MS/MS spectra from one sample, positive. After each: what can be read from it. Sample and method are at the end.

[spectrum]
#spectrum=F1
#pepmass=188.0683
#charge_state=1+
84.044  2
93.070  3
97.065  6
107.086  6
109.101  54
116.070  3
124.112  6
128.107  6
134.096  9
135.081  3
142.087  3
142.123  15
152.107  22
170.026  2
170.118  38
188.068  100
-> Composition C9H11NNaO2+; not identified further. Another ion of the same compound would help confirm this. It comes off at 33 s.

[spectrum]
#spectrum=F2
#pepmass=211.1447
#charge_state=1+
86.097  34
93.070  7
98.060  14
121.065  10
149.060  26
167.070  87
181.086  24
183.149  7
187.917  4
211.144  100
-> Composition C11H19N2O2+; not identified further. It comes off at 31 s.

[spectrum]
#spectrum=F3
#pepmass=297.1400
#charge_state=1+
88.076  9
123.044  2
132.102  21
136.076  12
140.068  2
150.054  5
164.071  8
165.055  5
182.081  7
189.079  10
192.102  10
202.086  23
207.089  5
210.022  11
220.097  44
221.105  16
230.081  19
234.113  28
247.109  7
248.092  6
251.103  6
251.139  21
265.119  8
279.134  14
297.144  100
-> Fragments with one fitting formula: 136.076 C8H10NO+, 88.076 C4H10NO+. Commonly read as 136.076 (tyrosine immonium), though other structures fit. It comes off at 32 s.

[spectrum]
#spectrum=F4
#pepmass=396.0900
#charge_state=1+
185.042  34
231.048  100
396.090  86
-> [M+Na]+ of C15H19NO10; probably DIMBOA + O-Hex, COc1ccc2c(c1)OC(OC1OC(CO)C(O)C(O)C1O)C(=O)N2O or a near isomer. Class: Organooxygen compounds. Estimated probability 0.87. It comes off at 34 s.
Fragment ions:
396.090 = C15H19NNaO10+ precursor
231.048 = C7H12NaO7+ loss of C8H7NO3
185.042 = C6H10NaO5+
Possible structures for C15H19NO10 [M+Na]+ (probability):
DIMBOA + O-Hex, COc1ccc2c(c1)OC(OC1OC(CO)C(O)C(O)C1O)C(=O)N2O, p=87%
other, p=13%

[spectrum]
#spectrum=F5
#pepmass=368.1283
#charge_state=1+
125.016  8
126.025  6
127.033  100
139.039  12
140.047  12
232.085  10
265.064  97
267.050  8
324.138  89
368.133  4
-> Tentative formulas, best first: C16H22N3O5S+ 0.21. Neutral losses: CO2 to 324.138. Fragments with one fitting formula: 139.039 C7H7O3+. It comes off at 32 s.

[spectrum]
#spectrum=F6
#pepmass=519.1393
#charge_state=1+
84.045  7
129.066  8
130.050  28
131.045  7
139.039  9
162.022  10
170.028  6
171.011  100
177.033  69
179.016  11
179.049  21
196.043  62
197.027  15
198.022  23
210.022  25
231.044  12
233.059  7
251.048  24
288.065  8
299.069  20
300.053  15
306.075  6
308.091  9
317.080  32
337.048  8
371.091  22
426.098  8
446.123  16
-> Likely formula C19H26N4O11S ([M+H]+, ion C19H27N4O11S+). Estimated probability 0.81. It comes off at 35 s.
Fragment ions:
446.123 = C17H24N3O9S+ loss of C2H3NO2
426.098 = C17H20N3O8S+ loss of C2H7NO3
371.091 = C15H19N2O7S+ loss of C4H8N2O4
337.048 = C14H13N2O6S+ loss of C5H14N2O5
317.080 = C12H17N2O6S+
299.069 = C12H15N2O5S+
251.048 = C11H11N2O3S+
210.022 = C9H8NO3S+
198.022 = C8H8NO3S+
197.027 = C9H9O3S+
196.043 = C9H10NO2S+
179.016 = C9H7O2S+
171.011 = C7H7O3S+
170.028 = C7H8NO2S+
162.022 = C5H8NO3S+
139.039 = C7H7O3+
131.045 = C4H7N2O3+
130.050 = C5H8NO3+
129.066 = C5H9N2O2+
84.045 = C4H6NO+

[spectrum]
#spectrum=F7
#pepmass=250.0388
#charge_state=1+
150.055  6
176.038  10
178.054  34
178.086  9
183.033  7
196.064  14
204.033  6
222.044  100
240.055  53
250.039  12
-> Likely calcium adduct ion: CaC10H12NO4+. Estimated probability 0.94. It comes off at 34 s.

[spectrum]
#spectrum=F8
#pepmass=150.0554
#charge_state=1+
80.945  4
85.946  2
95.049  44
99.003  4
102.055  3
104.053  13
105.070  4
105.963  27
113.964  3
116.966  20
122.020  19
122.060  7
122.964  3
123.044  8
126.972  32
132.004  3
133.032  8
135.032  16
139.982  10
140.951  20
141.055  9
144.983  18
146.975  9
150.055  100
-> Ion formula probably C8H8NO2+. Possibly formed in the source. It comes off at 30 s.

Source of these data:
Organism: Zea mays, Bacillus subtilis
MS platform: Q-Exactive
Preparation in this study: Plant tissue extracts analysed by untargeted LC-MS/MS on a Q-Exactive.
Time: time point T3
Material: root
Title: Corn Time Laps II
Accession: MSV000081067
